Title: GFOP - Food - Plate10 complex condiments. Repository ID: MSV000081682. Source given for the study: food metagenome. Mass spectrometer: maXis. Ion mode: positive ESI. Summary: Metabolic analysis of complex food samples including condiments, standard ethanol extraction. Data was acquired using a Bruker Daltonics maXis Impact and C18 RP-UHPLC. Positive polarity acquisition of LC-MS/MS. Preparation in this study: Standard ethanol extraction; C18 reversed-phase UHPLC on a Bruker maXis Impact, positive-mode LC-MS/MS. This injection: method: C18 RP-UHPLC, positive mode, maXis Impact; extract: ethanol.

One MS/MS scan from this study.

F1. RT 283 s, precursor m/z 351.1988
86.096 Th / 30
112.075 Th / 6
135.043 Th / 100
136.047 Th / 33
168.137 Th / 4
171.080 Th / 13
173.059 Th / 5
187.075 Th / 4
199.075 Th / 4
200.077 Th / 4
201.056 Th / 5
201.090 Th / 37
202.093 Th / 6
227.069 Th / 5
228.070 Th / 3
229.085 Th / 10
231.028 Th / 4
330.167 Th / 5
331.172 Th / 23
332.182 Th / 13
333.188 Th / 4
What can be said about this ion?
Likely formula C19H27NO5 ([M+H]+, ion C19H28NO5+). What was isolated is the M+1 isotope of that ion.
